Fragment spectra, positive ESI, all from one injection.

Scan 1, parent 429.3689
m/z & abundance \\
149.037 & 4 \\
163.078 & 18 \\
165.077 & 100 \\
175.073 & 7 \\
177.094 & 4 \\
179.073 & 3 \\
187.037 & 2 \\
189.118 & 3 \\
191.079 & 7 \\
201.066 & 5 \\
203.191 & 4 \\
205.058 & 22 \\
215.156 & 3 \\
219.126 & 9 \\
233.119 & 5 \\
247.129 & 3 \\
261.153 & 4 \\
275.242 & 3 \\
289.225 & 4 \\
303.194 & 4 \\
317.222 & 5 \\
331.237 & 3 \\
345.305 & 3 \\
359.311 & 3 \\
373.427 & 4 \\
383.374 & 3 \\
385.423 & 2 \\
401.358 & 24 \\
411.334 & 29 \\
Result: Ion formula C29H49O2+; adduct and structure open. A better scan would help confirm this. Some main peaks are unassigned, so the spectrum may be mixed. RT = 47.1 min

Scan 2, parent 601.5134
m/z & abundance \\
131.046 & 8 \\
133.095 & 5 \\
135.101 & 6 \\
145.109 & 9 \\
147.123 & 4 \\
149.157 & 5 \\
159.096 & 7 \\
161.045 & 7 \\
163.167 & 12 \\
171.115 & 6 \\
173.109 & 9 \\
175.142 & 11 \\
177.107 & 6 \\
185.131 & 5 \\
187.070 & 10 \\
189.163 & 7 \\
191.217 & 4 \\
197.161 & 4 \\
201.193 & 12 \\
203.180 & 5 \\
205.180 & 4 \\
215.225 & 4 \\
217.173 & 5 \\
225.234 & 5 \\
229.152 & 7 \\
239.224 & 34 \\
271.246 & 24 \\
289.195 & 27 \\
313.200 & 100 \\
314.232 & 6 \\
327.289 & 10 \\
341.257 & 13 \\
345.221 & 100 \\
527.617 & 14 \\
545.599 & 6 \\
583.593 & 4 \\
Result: Ion formula C39H69O4+; adduct and structure open. A better scan would help confirm this. Some main peaks are unassigned, so the spectrum may be mixed. RT = 46.4 min

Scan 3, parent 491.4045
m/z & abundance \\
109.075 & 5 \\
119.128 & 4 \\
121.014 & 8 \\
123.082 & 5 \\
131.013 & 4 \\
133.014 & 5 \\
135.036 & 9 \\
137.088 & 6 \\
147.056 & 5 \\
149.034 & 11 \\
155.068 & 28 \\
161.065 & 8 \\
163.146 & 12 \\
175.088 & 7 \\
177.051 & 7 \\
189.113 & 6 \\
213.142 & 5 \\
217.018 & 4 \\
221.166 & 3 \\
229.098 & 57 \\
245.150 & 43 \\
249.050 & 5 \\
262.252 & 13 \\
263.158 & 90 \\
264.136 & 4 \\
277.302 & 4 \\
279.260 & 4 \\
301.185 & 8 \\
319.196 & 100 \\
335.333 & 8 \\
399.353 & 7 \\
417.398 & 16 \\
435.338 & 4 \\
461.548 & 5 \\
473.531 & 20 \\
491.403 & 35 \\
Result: Ion formula C31H55O4+; adduct and structure open. A better scan would help confirm this. Some main peaks are unassigned, so the spectrum may be mixed. RT = 47.4 min

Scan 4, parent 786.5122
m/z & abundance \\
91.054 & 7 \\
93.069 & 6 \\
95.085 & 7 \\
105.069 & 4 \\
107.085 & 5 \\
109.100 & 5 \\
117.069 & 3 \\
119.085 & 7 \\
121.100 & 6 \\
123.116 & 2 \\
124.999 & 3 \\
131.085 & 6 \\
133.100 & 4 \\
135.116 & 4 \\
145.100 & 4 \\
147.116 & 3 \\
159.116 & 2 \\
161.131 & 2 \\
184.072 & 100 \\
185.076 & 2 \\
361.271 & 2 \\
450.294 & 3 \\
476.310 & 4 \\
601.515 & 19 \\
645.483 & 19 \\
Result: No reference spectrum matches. No confident formula. Low-mass fragments fit 131.085 C10H11+, 121.100 C9H13+, 119.085 C9H11+, 107.085 C8H11+, 95.085 C7H11+, 93.069 C7H9+, 91.054 C7H7+. RT = 46.4 min

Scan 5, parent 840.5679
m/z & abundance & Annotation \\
184.038 & 9 & C11H6NO2+ \\
490.241 & 2 &  \\
526.556 & 3 &  \\
583.517 & 5 & C36H72O3P+ \\
639.479 & 4 &  \\
653.605 & 3 &  \\
654.504 & 3 &  \\
655.572 & 100 &  \\
656.510 & 4 &  \\
657.432 & 3 &  \\
699.577 & 21 & C45H80O3P+ \\
780.601 & 4 &  \\
781.554 & 10 & C44H80NO8P+• \\
822.526 & 25 &  \\
823.602 & 4 &  \\
Result: Probably PS 40:4, C46H82NO10P, as [M+H]+. RT = 46.4 min

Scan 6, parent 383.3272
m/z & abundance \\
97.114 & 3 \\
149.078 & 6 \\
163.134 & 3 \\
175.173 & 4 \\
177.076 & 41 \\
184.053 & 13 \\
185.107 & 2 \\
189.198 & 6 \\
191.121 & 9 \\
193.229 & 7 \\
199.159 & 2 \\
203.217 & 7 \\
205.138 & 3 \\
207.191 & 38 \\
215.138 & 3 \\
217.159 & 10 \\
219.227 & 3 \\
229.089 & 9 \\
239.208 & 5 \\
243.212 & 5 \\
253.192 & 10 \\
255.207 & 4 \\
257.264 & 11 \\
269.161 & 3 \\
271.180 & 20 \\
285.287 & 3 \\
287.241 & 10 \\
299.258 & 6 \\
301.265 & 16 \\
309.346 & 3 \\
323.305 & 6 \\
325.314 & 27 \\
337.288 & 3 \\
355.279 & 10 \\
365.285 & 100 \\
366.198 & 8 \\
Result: Ion formula C27H43O+; adduct and structure open. A better scan would help confirm this. Some main peaks are unassigned, so the spectrum may be mixed. RT = 47.2 min

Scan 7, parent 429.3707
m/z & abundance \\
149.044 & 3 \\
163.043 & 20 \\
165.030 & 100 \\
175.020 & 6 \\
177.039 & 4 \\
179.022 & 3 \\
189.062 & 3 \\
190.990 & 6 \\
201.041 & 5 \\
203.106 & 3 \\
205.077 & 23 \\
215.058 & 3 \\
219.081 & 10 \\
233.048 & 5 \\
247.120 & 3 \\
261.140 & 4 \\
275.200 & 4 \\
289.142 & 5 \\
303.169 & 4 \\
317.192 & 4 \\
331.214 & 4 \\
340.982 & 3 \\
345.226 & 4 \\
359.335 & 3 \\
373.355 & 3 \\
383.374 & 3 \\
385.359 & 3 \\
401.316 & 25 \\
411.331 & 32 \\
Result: Ion formula C29H49O2+; adduct and structure open. A better scan would help confirm this. Some main peaks are unassigned, so the spectrum may be mixed. RT = 46.1 min

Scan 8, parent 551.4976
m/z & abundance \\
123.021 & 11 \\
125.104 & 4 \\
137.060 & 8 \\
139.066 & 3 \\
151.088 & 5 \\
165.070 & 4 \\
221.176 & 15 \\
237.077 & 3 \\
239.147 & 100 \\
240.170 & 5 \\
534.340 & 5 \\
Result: Ion formula C35H67O4+; adduct and structure open. A better scan would help confirm this. RT = 46.8 min

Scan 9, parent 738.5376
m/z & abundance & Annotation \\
184.018 & 47 &  \\
566.530 & 7 &  \\
595.500 & 9 & C33H72O6P+ \\
596.559 & 13 & C37H74NO4+ \\
597.477 & 100 &  \\
598.398 & 3 &  \\
Result: Best ion formula, uncertain: C42H77NO7P+. A better scan would help confirm this. RT = 47.5 min

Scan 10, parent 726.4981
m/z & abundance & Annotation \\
146.981 & 93 & C2H5NaO4P+ \\
184.072 & 34 &  \\
413.203 & 3 &  \\
521.453 & 44 &  \\
543.435 & 100 & C33H60NaO4+ \\
667.426 & 61 & C35H65NaO8P+ (loss of C3H9N) \\
726.498 & 38 & precursor \\
Result: C38H74NNaO8P+; most likely C38H74NO8P as [M+Na]+. No structure assigned. RT = 46.6 min

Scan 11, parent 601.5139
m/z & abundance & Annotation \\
91.054 & 7 & C7H7+ \\
93.069 & 22 & C7H9+ \\
95.085 & 79 & C7H11+ \\
97.064 & 4 & C6H9O+ \\
97.101 & 23 & C7H13+ \\
105.069 & 7 & C8H9+ \\
107.085 & 22 & C8H11+ \\
109.101 & 53 & C8H13+ \\
111.080 & 5 & C7H11O+ \\
111.116 & 14 & C8H15+ \\
119.085 & 8 & C9H11+ \\
121.100 & 41 & C9H13+ \\
123.116 & 30 & C9H15+ \\
125.095 & 2 &  \\
127.111 & 3 & C8H15O+ \\
133.100 & 14 & C10H13+ \\
135.116 & 34 & C10H15+ \\
137.132 & 11 & C10H17+ \\
147.116 & 9 & C11H15+ \\
149.131 & 20 & C11H17+ \\
151.147 & 9 & C11H19+ \\
153.126 & 8 & C10H17O+ \\
161.131 & 9 & C12H17+ \\
163.147 & 13 & C12H19+ \\
165.162 & 5 & C12H21+ \\
167.142 & 3 &  \\
175.147 & 8 & C13H19+ \\
177.162 & 4 & C13H21+ \\
189.162 & 4 & C14H21+ \\
191.178 & 2 &  \\
193.156 & 2 &  \\
245.225 & 4 & C18H29+ \\
247.240 & 10 & C18H31+ \\
263.235 & 17 & C18H31O+ \\
265.251 & 20 & C18H33O+ \\
601.515 & 100 & precursor \\
Result: C39H69O4+; most likely C39H70O5 as [M+H-H2O]+. No structure assigned. RT = 45.4 min

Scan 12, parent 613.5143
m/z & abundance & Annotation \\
91.054 & 23 & C7H7+ \\
93.069 & 19 & C7H9+ \\
95.085 & 45 & C7H11+ \\
97.101 & 14 & C7H13+ \\
105.069 & 21 & C8H9+ \\
107.085 & 10 & C8H11+ \\
109.101 & 25 & C8H13+ \\
111.116 & 4 &  \\
117.069 & 11 & C9H9+ \\
119.085 & 31 & C9H11+ \\
121.100 & 14 & C9H13+ \\
123.116 & 13 & C9H15+ \\
131.085 & 13 & C10H11+ \\
133.100 & 19 & C10H13+ \\
135.116 & 6 & C10H15+ \\
137.132 & 6 & C10H17+ \\
143.085 & 4 &  \\
145.100 & 7 & C11H13+ \\
147.116 & 8 & C11H15+ \\
157.100 & 5 & C12H13+ \\
159.116 & 4 &  \\
161.131 & 6 & C12H17+ \\
171.115 & 6 & C13H15+ \\
175.147 & 6 & C13H19+ \\
184.072 & 17 & C9H12O4+• \\
185.131 & 4 & C14H17+ \\
187.146 & 4 &  \\
189.161 & 4 &  \\
203.178 & 20 & C15H23+ \\
253.251 & 8 & C17H33O+ \\
269.224 & 7 & C20H29+ \\
287.235 & 4 &  \\
327.287 & 100 & C20H39O3+ \\
357.066 & 5 &  \\
381.297 & 11 & C23H41O4+ \\
613.514 & 31 & precursor \\
Result: Best ion formula, uncertain: C40H69O4+. RT = 45.5 min

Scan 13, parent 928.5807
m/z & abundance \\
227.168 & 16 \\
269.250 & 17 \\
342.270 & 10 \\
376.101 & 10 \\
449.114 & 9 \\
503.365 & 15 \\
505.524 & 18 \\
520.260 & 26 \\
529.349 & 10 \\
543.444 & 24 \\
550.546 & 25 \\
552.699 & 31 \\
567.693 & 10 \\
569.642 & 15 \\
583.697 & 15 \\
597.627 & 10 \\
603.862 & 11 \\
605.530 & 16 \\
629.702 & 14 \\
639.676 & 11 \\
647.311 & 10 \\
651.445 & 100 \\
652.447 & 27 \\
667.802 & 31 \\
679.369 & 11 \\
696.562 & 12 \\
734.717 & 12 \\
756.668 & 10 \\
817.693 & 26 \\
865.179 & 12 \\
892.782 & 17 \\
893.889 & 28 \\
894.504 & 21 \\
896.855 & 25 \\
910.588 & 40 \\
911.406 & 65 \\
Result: Best ion formula, uncertain: C49H87NO13P+. Another ion of the same compound would help confirm this. RT = 47.2 min

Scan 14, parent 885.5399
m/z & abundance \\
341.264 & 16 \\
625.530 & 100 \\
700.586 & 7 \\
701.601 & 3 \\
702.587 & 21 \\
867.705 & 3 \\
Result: Tentatively the lipid PI 38:5 (C47H81O13P, [M+H]+). A better scan would help confirm this. RT = 45.3 min

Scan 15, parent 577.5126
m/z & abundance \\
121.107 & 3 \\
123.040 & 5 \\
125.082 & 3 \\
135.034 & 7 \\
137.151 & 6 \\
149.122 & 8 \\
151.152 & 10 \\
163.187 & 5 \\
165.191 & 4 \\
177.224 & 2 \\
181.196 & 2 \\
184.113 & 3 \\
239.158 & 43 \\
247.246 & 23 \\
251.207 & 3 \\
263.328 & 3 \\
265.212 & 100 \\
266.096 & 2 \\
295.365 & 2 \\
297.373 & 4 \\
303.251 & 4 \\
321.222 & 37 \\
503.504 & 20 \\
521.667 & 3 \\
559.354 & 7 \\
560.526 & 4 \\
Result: Ion formula C37H69O4+; adduct and structure open. A better scan would help confirm this. Some main peaks are unassigned, so the spectrum may be mixed. RT = 46.5 min

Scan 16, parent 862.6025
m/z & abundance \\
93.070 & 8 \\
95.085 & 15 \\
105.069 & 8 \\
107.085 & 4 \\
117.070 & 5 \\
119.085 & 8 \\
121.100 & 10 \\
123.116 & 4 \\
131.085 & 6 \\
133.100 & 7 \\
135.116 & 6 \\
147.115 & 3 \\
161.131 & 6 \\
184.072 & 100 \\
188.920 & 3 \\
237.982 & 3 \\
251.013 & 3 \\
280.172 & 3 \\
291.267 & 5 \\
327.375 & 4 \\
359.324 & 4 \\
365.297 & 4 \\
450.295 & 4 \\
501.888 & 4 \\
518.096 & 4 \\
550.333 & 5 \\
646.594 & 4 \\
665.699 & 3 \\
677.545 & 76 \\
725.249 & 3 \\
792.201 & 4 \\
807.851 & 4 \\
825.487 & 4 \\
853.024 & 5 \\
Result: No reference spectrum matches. No confident formula. Low-mass fragments fit 161.131 C12H17+, 135.116 C10H15+, 133.100 C10H13+, 131.085 C10H11+, 121.100 C9H13+, 119.085 C9H11+, 105.069 C8H9+, 95.085 C7H11+, 93.070 C7H9+. RT = 46.3 min

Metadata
Sample origin: Mus musculus
Sample: method: LC-MS/MS lipidomics, HSS T3 column, Velos Orbitrap, positive mode; material: lung; strain: C57BL/6J
Title: Lipidomics reveals dramatic lipid compositional changes in the maturing postnatal lung
